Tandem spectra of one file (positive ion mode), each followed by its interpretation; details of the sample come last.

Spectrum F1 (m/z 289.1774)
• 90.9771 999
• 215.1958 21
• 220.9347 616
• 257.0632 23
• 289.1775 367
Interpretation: Ion formula probably C16H26NaO3+. Another ion of the same compound would help confirm this. Some main peaks are unassigned, so the spectrum may be mixed. The spectrum may be mixed. Observed at 426 s. Collision energy 40.

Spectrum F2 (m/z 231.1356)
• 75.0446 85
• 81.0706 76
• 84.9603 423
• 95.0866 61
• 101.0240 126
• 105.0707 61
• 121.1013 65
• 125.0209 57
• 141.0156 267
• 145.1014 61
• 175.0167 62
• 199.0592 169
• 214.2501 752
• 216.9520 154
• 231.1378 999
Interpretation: By mass alone: 121.1013 C9H13+, 105.0707 C8H9+, 101.0240 C4H5O3+, 81.0706 C6H9+, 75.0446 C3H7O2+. The spectrum may be mixed. Observed at 427 s. Collision energy 40.

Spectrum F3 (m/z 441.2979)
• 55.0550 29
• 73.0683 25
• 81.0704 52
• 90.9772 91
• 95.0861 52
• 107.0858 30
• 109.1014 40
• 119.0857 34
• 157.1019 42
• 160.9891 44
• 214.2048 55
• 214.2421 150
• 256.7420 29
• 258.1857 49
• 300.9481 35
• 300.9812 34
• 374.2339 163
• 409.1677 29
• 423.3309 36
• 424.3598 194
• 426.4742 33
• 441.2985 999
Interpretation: By mass alone: 157.1019 C12H13+, 119.0857 C9H11+, 109.1014 C8H13+, 107.0858 C8H11+, 95.0861 C7H11+, 81.0704 C6H9+, 55.0550 C4H7+. Observed at 427 s. Collision energy 40.

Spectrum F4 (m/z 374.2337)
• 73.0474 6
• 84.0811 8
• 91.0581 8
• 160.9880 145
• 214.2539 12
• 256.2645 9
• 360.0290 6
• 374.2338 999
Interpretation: Likely dodecyl-(2-hydroxy-3-sulfopropyl)-dimethylazanium, CCCCCCCCCCCC[N+](C)(C)CC(O)CS(=O)(=O)[O-] or a close isomer (C17H37NO4S, [M+Na]+). Confidence 0.74. Observed at 426 s. Collision energy 40.
Candidates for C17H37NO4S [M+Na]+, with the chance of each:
  0.74 dodecyl-(2-hydroxy-3-sulfopropyl)-dimethylazanium, CCCCCCCCCCCC[N+](C)(C)CC(O)CS(=O)(=O)[O-]
  0.26 other
Peak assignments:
  84.0811: C5H10N+
  91.0581: C4H11S+
  160.9880: C3H6NaO4S+
  214.2539: C14H32N+ (C3H5NaO4S lost)
  256.2645: C16H34NO+ (CH3NaO3S lost)
  374.2338: C17H37NNaO4S+ (precursor)

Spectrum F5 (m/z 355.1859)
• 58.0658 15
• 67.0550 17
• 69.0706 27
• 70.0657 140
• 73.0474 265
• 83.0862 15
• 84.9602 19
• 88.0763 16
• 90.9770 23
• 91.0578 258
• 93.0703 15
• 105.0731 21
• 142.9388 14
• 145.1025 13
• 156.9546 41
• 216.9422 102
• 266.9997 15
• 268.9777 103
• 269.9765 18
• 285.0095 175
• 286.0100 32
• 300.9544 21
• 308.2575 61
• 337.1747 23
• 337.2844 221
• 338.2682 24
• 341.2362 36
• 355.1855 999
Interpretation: Reads as metal adduct ion. Confidence 0.85. The spectrum may be mixed. Observed at 429 s. Collision energy 40.

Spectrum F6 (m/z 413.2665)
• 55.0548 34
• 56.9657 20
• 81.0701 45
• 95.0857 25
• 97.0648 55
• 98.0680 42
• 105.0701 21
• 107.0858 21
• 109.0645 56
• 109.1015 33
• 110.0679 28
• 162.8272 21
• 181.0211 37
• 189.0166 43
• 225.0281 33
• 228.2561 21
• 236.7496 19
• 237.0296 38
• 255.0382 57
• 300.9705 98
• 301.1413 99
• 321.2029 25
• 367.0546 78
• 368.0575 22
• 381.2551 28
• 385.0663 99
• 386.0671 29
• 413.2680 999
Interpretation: Composition C24H38NaO4+; not identified further. A better scan would help confirm this. The spectrum may be mixed. Observed at 428 s. Collision energy 40.

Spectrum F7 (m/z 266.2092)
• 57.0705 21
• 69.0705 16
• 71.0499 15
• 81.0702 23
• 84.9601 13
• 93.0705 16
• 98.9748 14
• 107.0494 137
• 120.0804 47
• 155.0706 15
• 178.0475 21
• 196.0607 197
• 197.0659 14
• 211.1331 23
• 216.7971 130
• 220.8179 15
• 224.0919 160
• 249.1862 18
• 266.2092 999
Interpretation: By mass alone: 120.0804 C8H10N+, 71.0499 C4H7O+, 69.0705 C5H9+, 57.0705 C4H9+. Commonly read as 120.0804 (phenylalanine immonium), though other structures fit. Observed at 425 s. Collision energy 40.

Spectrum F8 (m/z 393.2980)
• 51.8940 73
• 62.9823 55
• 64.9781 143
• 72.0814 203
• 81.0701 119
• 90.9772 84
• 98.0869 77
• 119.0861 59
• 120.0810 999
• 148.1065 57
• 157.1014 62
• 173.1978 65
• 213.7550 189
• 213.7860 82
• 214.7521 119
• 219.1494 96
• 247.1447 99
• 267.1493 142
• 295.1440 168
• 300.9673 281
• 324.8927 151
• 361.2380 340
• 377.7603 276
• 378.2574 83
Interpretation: By mass alone: 157.1014 C12H13+, 120.0810 C8H10N+, 119.0861 C9H11+, 81.0701 C6H9+, 72.0814 C4H10N+. Commonly read as 120.0810 (phenylalanine immonium), though other structures fit. Observed at 426 s. Collision energy 40.

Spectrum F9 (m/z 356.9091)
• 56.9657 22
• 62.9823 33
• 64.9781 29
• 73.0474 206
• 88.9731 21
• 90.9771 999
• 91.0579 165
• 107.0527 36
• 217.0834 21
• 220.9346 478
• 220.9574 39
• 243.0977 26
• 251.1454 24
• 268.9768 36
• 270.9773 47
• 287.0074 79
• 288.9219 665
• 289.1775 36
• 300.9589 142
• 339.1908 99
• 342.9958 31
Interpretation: Reads as inorganic or metal-containing ion. A better scan would help confirm this. Confidence 0.78. The spectrum may be mixed. Observed at 426 s. Collision energy 40.

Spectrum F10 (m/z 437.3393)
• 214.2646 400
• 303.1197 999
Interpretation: Composition C28H46NaO2+; not identified further. Another ion of the same compound would help confirm this. The spectrum may be mixed. Observed at 426 s. Collision energy 40.

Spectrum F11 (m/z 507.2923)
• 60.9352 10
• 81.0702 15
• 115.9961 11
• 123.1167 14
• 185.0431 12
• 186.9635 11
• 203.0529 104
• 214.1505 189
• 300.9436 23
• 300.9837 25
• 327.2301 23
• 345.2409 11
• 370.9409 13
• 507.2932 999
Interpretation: Ion formula probably C26H44NaO8+. Observed at 427 s. Collision energy 40.

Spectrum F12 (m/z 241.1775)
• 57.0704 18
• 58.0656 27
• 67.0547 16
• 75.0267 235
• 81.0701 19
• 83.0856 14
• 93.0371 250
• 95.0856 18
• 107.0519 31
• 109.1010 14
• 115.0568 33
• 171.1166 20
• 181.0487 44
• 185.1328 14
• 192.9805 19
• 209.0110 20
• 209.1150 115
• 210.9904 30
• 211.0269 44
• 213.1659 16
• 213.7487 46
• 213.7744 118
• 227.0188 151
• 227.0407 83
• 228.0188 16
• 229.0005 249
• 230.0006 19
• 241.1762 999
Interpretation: By mass alone: 57.0704 C4H9+. The spectrum may be mixed. Observed at 427 s. Collision energy 40.

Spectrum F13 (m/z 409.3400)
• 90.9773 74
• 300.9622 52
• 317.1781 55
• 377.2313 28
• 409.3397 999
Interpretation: Composition C22H46N2NaO3+; not identified further. Another ion of the same compound would help confirm this. The spectrum may be mixed. Observed at 426 s. Collision energy 40.

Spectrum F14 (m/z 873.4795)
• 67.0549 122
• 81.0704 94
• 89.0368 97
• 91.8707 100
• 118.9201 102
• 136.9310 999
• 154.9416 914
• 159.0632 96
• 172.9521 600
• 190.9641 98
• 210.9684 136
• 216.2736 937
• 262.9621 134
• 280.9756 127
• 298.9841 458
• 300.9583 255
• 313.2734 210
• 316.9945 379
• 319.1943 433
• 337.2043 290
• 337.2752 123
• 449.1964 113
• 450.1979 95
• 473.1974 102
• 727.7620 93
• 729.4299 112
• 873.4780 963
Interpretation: By mass alone: 81.0704 C6H9+, 67.0549 C5H7+. Observed at 428 s. Collision energy 40.

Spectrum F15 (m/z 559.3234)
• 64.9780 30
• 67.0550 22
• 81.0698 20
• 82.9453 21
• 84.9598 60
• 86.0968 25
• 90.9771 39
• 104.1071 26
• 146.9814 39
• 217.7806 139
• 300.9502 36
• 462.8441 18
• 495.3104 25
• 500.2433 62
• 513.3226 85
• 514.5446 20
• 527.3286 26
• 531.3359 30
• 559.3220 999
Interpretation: By mass alone: 104.1071 C5H14NO+, 86.0968 C5H12N+, 81.0698 C6H9+, 67.0550 C5H7+. Commonly read as 104.1071 (choline), 86.0968 (leucine or isoleucine immonium), though other structures fit. The spectrum may be mixed. Observed at 427 s. Collision energy 40.

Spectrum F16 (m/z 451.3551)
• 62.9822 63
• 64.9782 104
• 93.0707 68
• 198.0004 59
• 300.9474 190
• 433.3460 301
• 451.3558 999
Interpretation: Ion formula probably C29H48NaO2+. Another ion of the same compound would help confirm this. The spectrum may be mixed. Observed at 428 s. Collision energy 40.

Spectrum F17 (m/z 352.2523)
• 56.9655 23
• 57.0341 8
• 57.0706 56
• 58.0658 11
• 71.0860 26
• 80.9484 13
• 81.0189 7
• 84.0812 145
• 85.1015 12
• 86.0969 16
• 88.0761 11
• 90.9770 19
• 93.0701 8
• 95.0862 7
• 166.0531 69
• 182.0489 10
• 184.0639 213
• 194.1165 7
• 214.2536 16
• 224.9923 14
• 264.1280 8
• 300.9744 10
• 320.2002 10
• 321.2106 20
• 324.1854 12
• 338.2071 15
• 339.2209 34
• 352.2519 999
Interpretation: Likely dodecyl-(2-hydroxy-3-sulfopropyl)-dimethylazanium, CCCCCCCCCCCC[N+](C)(C)CC(O)CS(=O)(=O)[O-] or a close isomer (C17H37NO4S, [M+H]+). Another ion of the same compound would help confirm this. Confidence 0.70. The spectrum may be mixed. Observed at 427 s. Collision energy 40.
Peak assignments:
  57.0706: C4H9+
  58.0658: C3H8N+
  71.0860: C5H11+
  84.0812: C5H10N+
  85.1015: C6H13+
  86.0969: C5H12N+
  88.0761: C4H10NO+
  166.0531: C5H12NO3S+ (C12H26O lost)
  182.0489: C5H12NO4S+ (C12H26 lost)
  184.0639: C5H14NO4S+ (C12H24 lost)
  214.2536: C14H32N+ (C3H6O4S lost)
  321.2106: C16H33O4S+ (CH5N lost)
  352.2519: C17H38NO4S+ (precursor)

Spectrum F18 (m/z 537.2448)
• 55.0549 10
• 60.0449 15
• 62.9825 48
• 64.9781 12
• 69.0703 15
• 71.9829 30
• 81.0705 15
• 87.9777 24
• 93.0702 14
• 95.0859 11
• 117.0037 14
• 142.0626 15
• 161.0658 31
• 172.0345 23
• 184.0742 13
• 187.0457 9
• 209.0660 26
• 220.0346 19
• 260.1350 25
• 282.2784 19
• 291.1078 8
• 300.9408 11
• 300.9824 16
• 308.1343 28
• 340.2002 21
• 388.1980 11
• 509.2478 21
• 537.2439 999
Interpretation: By mass alone: 95.0859 C7H11+, 93.0702 C7H9+, 81.0705 C6H9+, 69.0703 C5H9+, 60.0449 C2H6NO+, 55.0549 C4H7+. Observed at 427 s. Collision energy 40.

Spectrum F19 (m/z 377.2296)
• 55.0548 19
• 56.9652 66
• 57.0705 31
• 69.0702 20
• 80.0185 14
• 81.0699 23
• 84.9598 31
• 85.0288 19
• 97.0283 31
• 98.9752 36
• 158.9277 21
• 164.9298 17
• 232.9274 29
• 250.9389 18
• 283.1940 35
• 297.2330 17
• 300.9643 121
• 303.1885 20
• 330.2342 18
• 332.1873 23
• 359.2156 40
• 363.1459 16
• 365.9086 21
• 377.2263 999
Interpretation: By mass alone: 85.0288 C4H5O2+, 81.0699 C6H9+, 69.0702 C5H9+, 57.0705 C4H9+, 55.0548 C4H7+. The spectrum may be mixed. Observed at 428 s. Collision energy 40.

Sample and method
Organism: Triticum aestivum
Mass spectrometer: Thermo Q Exactive HF-X Orbitrap
Strain: Zhengmai 7698
Method: positive polarity, C18
Extract: 80% methanol
Material: grain
Sample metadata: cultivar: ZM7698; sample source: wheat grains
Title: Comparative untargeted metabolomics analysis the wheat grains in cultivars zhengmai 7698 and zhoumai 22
